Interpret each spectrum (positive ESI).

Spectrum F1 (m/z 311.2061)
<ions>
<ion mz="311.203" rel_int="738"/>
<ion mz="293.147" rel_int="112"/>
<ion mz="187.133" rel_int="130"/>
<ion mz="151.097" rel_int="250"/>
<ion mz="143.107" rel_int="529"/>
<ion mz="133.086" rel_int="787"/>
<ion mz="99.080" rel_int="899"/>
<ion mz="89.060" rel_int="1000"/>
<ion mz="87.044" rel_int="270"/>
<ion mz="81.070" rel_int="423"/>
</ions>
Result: Candidate ion formulas, none certain: C14H31O7+ (80% of fragment height). Top candidate: [M+H]+ of C14H30O7. If C14H31O7+: assigned ions: 151.097 C6H15O4+, 143.107 C8H15O2+, 133.086 C6H13O3+, 99.080 C6H11O+, 89.060 C4H9O2+, 87.044 C4H7O2+, 81.070 C6H9+. Observed at 4.1 min.

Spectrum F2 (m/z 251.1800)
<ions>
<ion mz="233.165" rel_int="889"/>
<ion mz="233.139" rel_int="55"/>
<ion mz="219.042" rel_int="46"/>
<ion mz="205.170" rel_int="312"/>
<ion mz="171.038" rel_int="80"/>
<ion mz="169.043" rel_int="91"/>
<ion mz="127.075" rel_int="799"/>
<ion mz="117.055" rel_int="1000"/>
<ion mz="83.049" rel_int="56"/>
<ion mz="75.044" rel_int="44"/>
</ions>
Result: No confident match or formula. Observed at 4.0 min.

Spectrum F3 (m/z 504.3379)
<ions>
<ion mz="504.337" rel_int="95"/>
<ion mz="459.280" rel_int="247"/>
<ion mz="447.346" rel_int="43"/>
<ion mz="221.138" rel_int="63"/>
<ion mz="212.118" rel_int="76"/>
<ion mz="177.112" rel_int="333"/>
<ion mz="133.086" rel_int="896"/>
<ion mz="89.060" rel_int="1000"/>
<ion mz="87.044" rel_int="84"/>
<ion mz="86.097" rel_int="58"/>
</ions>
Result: [M+NH4]+ of C22H46O11; best candidate, uncertain: CCOCCOCCOCCOCCOCCOCCOCCOCCOCCOCCO. Likely class: Organooxygen compounds. Observed at 4.1 min.
Peak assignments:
  87.044 C4H7O2+
  89.060 C4H9O2+
  133.086 C6H13O3+
  177.112 C8H17O4+
  221.138 C10H21O5+
  459.280 C20H43O11+ (loss of C2H7N)
  504.337 C22H50NO11+ precursor
Structure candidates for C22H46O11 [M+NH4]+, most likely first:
  0.63 CCOCCOCCOCCOCCOCCOCCOCCOCCOCCOCCO
  0.03 OCCOCCOCCOCCOCCCCOCCOCCOCCOCCOCCO
  0.34 something else

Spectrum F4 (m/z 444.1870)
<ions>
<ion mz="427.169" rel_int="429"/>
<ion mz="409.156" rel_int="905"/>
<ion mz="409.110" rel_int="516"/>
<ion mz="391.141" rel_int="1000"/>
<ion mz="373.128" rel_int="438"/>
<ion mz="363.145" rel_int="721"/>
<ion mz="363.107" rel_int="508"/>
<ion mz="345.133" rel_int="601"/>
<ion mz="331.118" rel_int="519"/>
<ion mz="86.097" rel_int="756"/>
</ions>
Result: Composition C20H30NO10+; not identified further. Observed at 4.0 min.
Peak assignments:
  331.118 C18H19O6+
  345.133 C19H21O6+ (loss of CH9NO4)
  363.107 C18H19O8+ (loss of C2H11NO2)
  363.145 C19H23O7+ (loss of CH7NO3)
  373.128 C20H21O7+ (loss of H9NO3)

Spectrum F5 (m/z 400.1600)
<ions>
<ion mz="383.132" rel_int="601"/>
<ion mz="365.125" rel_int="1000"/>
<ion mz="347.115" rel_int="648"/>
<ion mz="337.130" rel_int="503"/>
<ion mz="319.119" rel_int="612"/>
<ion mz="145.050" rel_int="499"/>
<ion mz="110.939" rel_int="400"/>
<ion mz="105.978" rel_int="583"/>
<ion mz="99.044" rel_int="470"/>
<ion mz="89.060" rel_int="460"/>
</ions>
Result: Composition C18H26NO9+; not identified further. Observed at 3.9 min.

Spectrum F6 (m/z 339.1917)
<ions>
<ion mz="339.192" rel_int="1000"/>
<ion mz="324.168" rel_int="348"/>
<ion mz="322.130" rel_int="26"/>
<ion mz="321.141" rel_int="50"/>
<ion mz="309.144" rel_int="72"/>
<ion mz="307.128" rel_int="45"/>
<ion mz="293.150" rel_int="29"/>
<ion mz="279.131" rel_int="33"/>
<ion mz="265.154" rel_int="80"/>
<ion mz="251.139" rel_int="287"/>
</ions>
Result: Ion formula probably C17H27N2O5+. A better scan would help confirm this. Observed at 4.1 min.
Peak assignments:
  251.139 C13H19N2O3+ (loss of C4H8O2)
  265.154 C14H21N2O3+ (loss of C3H6O2)
  293.150 C15H21N2O4+ (loss of C2H6O)
  309.144 C15H21N2O5+ (loss of C2H6)
  324.168 C16H24N2O5+•
  339.192 C17H27N2O5+ precursor

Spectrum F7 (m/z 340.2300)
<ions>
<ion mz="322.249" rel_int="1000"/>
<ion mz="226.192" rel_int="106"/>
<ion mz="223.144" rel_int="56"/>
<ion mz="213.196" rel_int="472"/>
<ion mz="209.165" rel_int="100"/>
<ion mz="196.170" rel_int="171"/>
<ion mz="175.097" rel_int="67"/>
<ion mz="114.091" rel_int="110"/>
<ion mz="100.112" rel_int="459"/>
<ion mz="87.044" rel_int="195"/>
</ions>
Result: Low-mass fragments fit 114.091 C6H12NO+, 100.112 C6H14N+, 87.044 C4H7O2+. Observed at 4.0 min.

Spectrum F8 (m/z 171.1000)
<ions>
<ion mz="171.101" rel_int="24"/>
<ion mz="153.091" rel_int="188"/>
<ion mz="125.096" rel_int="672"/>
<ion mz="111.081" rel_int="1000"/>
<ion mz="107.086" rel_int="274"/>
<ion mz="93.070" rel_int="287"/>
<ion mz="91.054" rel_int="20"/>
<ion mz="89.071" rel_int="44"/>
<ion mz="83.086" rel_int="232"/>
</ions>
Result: Low-mass fragments fit 125.096 C8H13O+, 111.081 C7H11O+, 107.086 C8H11+, 93.070 C7H9+, 83.086 C6H11+. Observed at 4.2 min.

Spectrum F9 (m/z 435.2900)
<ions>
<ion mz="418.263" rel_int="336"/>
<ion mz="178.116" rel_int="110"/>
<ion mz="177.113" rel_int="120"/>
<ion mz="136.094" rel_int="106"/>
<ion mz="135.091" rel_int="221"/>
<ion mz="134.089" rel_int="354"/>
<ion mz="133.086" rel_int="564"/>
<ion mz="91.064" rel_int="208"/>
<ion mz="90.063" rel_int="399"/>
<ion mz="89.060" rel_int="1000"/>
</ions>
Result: Mass differences fit NH3 to 418.263. Low-mass fragments fit 133.086 C6H13O3+, 89.060 C4H9O2+. Commonly read as 133.086 (polyethylene glycol unit), 89.060 (polyethylene glycol unit), though other structures fit. Observed at 3.8 min.

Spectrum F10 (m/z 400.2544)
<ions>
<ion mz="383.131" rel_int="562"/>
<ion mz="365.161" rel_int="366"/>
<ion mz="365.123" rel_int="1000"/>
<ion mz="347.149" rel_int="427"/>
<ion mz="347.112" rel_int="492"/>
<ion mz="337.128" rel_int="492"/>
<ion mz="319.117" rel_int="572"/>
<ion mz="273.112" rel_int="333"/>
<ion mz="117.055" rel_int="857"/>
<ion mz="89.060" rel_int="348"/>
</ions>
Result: Composition C17H38NO9+; not identified further. Some main peaks are unassigned, so the spectrum may be mixed. Observed at 4.1 min.

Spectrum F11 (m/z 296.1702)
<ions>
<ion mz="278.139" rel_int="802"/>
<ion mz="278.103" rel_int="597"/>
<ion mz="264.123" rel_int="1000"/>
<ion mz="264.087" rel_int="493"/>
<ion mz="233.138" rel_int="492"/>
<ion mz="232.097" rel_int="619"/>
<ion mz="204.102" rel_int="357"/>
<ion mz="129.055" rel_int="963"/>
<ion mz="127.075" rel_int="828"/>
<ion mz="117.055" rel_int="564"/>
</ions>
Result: Ion formula probably C12H26NO7+. A better scan would help confirm this. Observed at 4.0 min.

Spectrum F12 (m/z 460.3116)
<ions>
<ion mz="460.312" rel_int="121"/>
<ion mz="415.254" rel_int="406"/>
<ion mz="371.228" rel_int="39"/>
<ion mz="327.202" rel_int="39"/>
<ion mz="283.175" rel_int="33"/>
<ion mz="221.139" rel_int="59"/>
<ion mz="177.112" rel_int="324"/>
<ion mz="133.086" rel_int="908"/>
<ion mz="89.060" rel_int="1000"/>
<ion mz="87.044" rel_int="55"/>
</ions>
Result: [M+NH4]+ of C20H42O10; best candidate, uncertain: PEG-10EO, CCOCCOCCOCCOCCOCCOCCOCCOCCOCCO. Likely class: Organooxygen compounds. Observed at 3.8 min.
Peak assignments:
  87.044 C4H7O2+
  89.060 C4H9O2+
  133.086 C6H13O3+
  177.112 C8H17O4+
  221.139 C10H21O5+
  415.254 C18H39O10+ (loss of C2H7N)
  460.312 C20H46NO10+ precursor
Structure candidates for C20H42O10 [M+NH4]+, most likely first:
  0.55 PEG-10EO, CCOCCOCCOCCOCCOCCOCCOCCOCCOCCO
  0.45 something else

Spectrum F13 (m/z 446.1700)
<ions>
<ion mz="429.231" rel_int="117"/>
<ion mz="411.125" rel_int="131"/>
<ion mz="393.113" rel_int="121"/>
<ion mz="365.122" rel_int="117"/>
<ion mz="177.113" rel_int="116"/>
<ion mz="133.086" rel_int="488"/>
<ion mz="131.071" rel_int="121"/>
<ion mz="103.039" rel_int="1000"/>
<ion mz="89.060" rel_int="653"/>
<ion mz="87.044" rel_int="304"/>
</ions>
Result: Low-mass fragments fit 133.086 C6H13O3+, 131.071 C6H11O3+, 103.039 C4H7O3+, 89.060 C4H9O2+, 87.044 C4H7O2+. Commonly read as 133.086 (polyethylene glycol unit), 89.060 (polyethylene glycol unit), though other structures fit. Observed at 3.9 min.

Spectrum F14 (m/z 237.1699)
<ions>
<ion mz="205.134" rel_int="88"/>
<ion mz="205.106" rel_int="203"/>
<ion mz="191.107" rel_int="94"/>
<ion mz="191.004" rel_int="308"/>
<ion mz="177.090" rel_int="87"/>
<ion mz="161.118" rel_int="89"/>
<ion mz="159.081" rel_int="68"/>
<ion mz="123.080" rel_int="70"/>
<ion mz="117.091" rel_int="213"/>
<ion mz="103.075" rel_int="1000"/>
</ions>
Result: Low-mass fragments fit 161.118 C8H17O3+, 117.091 C6H13O2+, 103.075 C5H11O2+. Observed at 3.9 min.

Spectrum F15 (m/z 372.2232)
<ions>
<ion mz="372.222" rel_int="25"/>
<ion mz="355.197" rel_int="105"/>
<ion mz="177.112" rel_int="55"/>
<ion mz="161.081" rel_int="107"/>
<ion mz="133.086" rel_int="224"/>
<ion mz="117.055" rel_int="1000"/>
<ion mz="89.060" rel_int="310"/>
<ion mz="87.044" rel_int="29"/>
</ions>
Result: Likely COC(=O)COCCOCCOCCOCCOCCOCCO (C15H30O9, [M+NH4]+). Likely class: Carboxylic acids and derivatives. Observed at 4.1 min.
Peak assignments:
  89.060 C4H9O2+ from *CCOCCO
  117.055 C5H9O3+
  133.086 C6H13O3+ from *CCOCCOCCO
  161.081 C7H13O4+
  177.112 C8H17O4+ from *CCOCCOCCOCCO
  355.197 C15H31O9+ (loss of NH3)
  372.222 C15H34NO9+ precursor
Structure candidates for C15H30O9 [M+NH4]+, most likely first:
  0.73 COC(=O)COCCOCCOCCOCCOCCOCCO
  0.05 O=C(O)CCOCCOCCOCCOCCOCCOCCO
  0.22 something else

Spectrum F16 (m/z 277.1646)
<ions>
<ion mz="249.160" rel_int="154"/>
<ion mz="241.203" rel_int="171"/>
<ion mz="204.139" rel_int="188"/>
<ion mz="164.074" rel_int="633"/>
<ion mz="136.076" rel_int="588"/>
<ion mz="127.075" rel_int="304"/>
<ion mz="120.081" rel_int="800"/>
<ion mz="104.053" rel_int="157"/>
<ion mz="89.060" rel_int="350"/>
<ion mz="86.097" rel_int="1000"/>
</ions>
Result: Low-mass fragments fit 136.076 C8H10NO+, 127.075 C7H11O2+, 120.081 C8H10N+, 89.060 C4H9O2+, 86.097 C5H12N+. Commonly read as 136.076 (tyrosine immonium), 120.081 (phenylalanine immonium), 89.060 (polyethylene glycol unit), though other structures fit. Observed at 4.1 min.

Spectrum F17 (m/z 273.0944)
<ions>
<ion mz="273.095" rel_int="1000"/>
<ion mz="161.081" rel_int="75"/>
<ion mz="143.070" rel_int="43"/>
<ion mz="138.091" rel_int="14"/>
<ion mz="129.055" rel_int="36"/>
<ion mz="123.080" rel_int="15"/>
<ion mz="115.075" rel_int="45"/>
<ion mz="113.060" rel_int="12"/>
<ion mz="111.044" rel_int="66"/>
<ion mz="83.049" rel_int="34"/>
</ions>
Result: Low-mass fragments fit 161.081 C7H13O4+, 143.070 C7H11O3+, 138.091 C8H12NO+, 129.055 C6H9O3+, 123.080 C8H11O+, 115.075 C6H11O2+, 113.060 C6H9O2+, 111.044 C6H7O2+, 83.049 C5H7O+. Observed at 4.0 min.

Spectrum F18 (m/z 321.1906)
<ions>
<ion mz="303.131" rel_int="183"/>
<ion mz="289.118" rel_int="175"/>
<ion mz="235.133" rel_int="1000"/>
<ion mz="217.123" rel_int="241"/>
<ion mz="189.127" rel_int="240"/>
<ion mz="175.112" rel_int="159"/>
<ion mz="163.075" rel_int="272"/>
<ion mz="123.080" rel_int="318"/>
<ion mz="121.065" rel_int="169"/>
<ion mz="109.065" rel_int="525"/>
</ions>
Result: Candidate ion formulas, none certain: C15H29O7+ (82% of fragment height). Top candidate: [M+H]+ of C15H28O7. If C15H29O7+: fragment formulas: 235.133 C14H19O3+, 217.123 C14H17O2+, 189.127 C13H17O+, 175.112 C12H15O+, 163.075 C10H11O2+, 123.080 C8H11O+, 121.065 C8H9O+, 109.065 C7H9O+. Observed at 4.1 min.

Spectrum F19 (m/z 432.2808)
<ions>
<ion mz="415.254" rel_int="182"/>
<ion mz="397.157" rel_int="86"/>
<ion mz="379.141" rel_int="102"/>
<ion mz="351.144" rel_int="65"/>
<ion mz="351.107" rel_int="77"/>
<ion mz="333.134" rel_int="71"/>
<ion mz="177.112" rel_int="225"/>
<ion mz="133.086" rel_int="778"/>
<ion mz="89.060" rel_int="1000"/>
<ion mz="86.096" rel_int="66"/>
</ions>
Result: Likely Nonaethylene glycol, OCCOCCOCCOCCOCCOCCOCCOCCOCCO (C18H38O10, [M+NH4]+). Likely class: Organooxygen compounds. Observed at 3.9 min.
Peak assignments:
  89.060 C4H9O2+ from *CCOCCO
  133.086 C6H13O3+ from *CCOCCOCCO
  177.112 C8H17O4+ from *CCOCCOCCOCCO
  415.254 C18H39O10+ (loss of NH3)
Structure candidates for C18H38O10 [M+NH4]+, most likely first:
  0.82 Nonaethylene glycol, OCCOCCOCCOCCOCCOCCOCCOCCOCCO
  0.18 something else

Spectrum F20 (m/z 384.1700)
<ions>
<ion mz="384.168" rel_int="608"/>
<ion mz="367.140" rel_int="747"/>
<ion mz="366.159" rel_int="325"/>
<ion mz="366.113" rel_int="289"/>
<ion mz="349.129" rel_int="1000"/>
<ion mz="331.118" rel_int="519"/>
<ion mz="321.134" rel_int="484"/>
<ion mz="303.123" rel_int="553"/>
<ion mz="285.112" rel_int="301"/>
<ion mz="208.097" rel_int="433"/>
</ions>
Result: Reads as metal adduct ion. A better scan would help confirm this. Observed at 4.0 min.

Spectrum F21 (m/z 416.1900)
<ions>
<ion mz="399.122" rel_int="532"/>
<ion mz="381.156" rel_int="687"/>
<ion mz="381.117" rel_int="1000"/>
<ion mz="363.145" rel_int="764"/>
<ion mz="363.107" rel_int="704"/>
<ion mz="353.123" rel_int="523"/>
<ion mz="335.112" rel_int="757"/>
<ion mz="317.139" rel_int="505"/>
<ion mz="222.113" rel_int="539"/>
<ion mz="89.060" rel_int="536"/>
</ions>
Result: Composition C19H30NO9+; not identified further. Observed at 4.0 min.
Peak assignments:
  89.060 C4H9O2+
  222.113 C12H16NO3+
  317.139 C18H21O5+ (loss of CH9NO4)
  335.112 C17H19O7+ (loss of C2H11NO2)
  353.123 C17H21O8+ (loss of C2H9NO)
  363.145 C19H23O7+ (loss of 2 H2O + NH3)
  381.156 C19H25O8+ (loss of H2O + NH3)

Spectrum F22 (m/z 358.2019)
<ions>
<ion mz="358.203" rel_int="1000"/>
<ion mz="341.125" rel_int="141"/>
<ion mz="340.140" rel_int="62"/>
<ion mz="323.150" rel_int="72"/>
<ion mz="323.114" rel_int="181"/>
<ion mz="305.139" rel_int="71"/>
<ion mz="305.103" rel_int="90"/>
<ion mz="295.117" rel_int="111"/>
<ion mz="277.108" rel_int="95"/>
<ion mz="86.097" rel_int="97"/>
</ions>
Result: Low-mass fragments fit 86.097 C5H12N+. Commonly read as 86.097 (leucine or isoleucine immonium), though other structures fit. Observed at 3.9 min.

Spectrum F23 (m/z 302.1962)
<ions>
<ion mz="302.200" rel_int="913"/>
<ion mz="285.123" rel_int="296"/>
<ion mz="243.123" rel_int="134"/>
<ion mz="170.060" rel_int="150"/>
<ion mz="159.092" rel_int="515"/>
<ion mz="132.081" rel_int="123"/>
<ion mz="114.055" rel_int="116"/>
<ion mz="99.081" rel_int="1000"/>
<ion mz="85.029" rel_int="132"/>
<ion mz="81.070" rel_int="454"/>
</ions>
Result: Mass differences fit C3H9N to 243.123. Low-mass fragments fit 159.092 C10H11N2+, 114.055 C5H8NO2+, 99.081 C6H11O+, 85.029 C4H5O2+, 81.070 C6H9+. Commonly read as 159.092 (tryptophan immonium), though other structures fit. Observed at 3.9 min.

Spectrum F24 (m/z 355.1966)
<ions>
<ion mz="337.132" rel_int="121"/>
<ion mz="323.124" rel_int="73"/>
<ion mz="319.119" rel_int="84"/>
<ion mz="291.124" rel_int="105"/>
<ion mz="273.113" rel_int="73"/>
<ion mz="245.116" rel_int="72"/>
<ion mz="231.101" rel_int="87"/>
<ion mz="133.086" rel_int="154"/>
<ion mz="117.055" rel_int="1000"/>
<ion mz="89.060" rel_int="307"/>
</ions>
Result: Tentatively COC(=O)COCCOCCOCCOCCOCCOCCO or a related isomer (C15H30O9, [M+H]+). Likely class: Carboxylic acids and derivatives. Observed at 4.1 min.
Peak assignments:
  89.060 C4H9O2+
  117.055 C5H9O3+
  133.086 C6H13O3+
Structure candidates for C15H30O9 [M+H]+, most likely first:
  0.27 COC(=O)COCCOCCOCCOCCOCCOCCO
  0.73 something else

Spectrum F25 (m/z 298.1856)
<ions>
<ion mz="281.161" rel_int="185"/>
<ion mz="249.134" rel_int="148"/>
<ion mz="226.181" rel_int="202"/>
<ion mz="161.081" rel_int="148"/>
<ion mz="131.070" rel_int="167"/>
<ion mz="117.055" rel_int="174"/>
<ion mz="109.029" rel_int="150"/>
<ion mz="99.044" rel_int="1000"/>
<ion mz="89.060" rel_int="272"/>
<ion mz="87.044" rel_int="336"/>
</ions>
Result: Ion formula probably C12H28NO7+. Observed at 3.8 min.
Peak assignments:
  87.044 C4H7O2+
  89.060 C4H9O2+
  99.044 C5H7O2+
  109.029 C6H5O2+
  117.055 C5H9O3+
  131.070 C6H11O3+
  161.081 C7H13O4+
  249.134 C11H21O6+ (loss of CH7NO)

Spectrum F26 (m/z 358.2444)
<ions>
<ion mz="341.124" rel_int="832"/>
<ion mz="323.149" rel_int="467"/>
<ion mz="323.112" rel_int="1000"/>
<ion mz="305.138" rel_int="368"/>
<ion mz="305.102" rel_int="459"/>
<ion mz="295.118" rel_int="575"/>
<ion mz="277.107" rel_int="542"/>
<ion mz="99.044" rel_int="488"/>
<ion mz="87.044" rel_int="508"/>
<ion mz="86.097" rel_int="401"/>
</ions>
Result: Composition C15H36NO8+; not identified further. Observed at 4.0 min.

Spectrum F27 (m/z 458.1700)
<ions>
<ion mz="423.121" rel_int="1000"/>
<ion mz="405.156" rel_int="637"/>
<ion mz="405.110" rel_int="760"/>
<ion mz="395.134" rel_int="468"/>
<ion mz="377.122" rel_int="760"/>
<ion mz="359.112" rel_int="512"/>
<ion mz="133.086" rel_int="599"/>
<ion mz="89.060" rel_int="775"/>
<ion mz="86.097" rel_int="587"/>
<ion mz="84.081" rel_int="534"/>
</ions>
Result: Low-mass fragments fit 133.086 C6H13O3+, 89.060 C4H9O2+, 86.097 C5H12N+, 84.081 C5H10N+. Commonly read as 133.086 (polyethylene glycol unit), 89.060 (polyethylene glycol unit), 86.097 (leucine or isoleucine immonium), though other structures fit. Observed at 3.8 min.

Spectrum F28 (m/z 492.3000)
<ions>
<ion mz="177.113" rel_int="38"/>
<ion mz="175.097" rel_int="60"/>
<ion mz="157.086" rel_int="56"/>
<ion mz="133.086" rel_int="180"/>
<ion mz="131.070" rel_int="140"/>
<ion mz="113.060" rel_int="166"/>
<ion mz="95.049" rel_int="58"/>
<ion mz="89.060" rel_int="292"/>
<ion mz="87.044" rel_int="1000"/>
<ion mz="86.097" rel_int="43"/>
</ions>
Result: Tentatively OCCOCCOCCOCCOCCOOCCOCCOCCOCCOCCO or a related isomer (C20H42O12, [M+NH4]+). Likely class: Organooxygen compounds. Observed at 3.8 min.
Peak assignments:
  87.044 C4H7O2+
  89.060 C4H9O2+
  95.049 C6H7O+
  113.060 C6H9O2+
  131.070 C6H11O3+
  133.086 C6H13O3+
  157.086 C8H13O3+
  175.097 C8H15O4+
Structure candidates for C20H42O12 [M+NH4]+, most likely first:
  0.20 OCCOCCOCCOCCOCCOOCCOCCOCCOCCOCCO
  0.80 something else

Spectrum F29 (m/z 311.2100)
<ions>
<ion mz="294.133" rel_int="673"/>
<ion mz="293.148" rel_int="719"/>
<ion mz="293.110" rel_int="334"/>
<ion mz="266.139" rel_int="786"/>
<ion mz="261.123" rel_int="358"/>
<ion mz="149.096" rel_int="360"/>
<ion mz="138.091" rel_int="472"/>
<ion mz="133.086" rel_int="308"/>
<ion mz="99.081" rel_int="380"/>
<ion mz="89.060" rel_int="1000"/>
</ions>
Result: Low-mass fragments fit 149.096 C10H13O+, 138.091 C8H12NO+, 133.086 C6H13O3+, 99.081 C6H11O+, 89.060 C4H9O2+. Commonly read as 133.086 (polyethylene glycol unit), 89.060 (polyethylene glycol unit), though other structures fit. Observed at 3.9 min.

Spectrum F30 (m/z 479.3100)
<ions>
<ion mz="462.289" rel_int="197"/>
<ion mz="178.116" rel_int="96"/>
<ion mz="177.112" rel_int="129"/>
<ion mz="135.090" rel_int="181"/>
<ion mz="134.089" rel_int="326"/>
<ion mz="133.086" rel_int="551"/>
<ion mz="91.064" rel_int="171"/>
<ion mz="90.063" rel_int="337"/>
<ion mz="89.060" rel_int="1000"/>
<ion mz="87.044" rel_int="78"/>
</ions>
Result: Low-mass fragments fit 133.086 C6H13O3+, 89.060 C4H9O2+, 87.044 C4H7O2+. Commonly read as 133.086 (polyethylene glycol unit), 89.060 (polyethylene glycol unit), though other structures fit. Observed at 4.1 min.

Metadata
Source given for the study: environmental samples
Instrument: Q Exactive
Material: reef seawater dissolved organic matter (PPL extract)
Setting: coral reef, Moorea
Extract: solid-phase extraction (PPL)
Title: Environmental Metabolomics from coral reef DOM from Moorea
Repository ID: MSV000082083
